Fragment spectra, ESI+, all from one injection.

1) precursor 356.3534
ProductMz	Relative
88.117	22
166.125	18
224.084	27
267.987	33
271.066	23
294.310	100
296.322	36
Ion formula probably C22H46NO2+. Much of the strong signal is not assigned to this ion. Eluted at 27.8 min.

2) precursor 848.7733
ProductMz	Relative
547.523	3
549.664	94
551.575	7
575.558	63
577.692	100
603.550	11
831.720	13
Ion formula probably C53H102NO6+. Eluted at 27.9 min.

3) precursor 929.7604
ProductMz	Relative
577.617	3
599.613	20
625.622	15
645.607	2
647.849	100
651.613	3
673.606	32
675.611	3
Ion formula C59H102NaO6+; adduct and structure open. A better scan would help confirm this. Eluted at 27.7 min.

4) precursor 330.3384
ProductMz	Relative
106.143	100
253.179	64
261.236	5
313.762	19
Ion formula probably C20H44NO2+. Much of the strong signal is not assigned to this ion. Eluted at 28.0 min.

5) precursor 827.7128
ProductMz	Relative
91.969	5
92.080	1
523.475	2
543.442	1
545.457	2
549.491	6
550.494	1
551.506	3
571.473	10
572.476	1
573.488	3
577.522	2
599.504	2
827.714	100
Main product ions: 573.488 C35H66NaO4+, 571.473 C35H64NaO4+, 549.491 C35H65O4+. Ion C51H96NaO6+, likely [M+Na]+ of C51H96O6; structure open. Estimated probability 0.85. Eluted at 27.9 min.

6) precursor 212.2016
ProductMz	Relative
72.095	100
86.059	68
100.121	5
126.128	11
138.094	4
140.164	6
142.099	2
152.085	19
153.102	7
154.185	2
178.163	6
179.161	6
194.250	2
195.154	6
Ion formula probably C13H26NO+. A better scan would help confirm this. Eluted at 27.9 min.

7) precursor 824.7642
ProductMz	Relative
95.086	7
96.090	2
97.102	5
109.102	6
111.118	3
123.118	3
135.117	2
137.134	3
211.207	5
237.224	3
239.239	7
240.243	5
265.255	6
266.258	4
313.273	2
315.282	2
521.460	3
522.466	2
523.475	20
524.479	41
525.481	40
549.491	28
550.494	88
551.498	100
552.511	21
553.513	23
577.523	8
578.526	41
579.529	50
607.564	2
Ion formula probably C51H100NO6+. What was isolated is the M+2 isotope of that ion. Eluted at 27.8 min.

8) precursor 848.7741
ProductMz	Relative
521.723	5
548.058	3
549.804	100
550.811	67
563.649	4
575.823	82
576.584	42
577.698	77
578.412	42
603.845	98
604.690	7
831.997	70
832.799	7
Ion formula probably C53H102NO6+. Much of the strong signal is not assigned to this ion. Eluted at 27.7 min.

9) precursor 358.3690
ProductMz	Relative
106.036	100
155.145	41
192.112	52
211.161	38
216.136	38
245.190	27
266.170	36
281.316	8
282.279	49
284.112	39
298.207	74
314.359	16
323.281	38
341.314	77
Ion formula probably C22H48NO2+. A better scan would help confirm this. Eluted at 27.8 min.

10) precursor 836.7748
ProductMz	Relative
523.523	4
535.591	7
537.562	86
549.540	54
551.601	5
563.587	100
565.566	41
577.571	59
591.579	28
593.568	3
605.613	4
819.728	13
Ion formula C52H102NO6+; adduct and structure open. A better scan would help confirm this. Eluted at 28.0 min.

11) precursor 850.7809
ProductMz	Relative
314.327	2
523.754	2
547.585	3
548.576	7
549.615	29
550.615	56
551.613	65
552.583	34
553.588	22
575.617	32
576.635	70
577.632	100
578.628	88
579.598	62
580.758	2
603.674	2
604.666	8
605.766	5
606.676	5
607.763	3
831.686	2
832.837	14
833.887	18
Ion formula probably C53H102NO6+. What was isolated is the M+2 isotope of that ion. Eluted at 27.9 min.

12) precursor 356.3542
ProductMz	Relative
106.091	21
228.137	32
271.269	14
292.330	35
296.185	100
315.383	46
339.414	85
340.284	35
Ion formula probably C22H46NO2+. Much of the strong signal is not assigned to this ion. Eluted at 28.0 min.

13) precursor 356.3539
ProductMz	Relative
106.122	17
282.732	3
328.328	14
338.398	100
Ion formula C22H46NO2+; adduct and structure open. Much of the strong signal is not assigned to this ion. Eluted at 27.6 min.

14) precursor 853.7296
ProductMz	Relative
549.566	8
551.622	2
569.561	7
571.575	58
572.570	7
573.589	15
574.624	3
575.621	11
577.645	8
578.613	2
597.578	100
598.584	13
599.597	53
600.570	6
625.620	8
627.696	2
Ion formula C53H98NaO6+; adduct and structure open. A better scan would help confirm this. Eluted at 27.9 min.

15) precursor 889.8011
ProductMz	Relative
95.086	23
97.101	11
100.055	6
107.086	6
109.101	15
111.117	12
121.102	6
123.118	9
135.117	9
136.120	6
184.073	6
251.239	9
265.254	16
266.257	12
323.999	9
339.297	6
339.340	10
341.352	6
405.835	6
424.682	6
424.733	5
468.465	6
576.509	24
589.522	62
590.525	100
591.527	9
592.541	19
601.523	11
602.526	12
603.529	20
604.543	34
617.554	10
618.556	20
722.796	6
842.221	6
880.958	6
Ion formula probably C55H105N2O6+. Another ion of the same compound would help confirm this. Estimated probability 0.72. Eluted at 27.9 min.

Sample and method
Sample origin: Homo sapiens
Instrument: LTQ Orbitrap Velos
Preparation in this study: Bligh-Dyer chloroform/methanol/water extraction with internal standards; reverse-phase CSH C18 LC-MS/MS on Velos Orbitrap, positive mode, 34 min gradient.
Treatment: viral protein NSP13 plasmid
Time: 48 h
Material: cells
Strain: HEK293T
Project: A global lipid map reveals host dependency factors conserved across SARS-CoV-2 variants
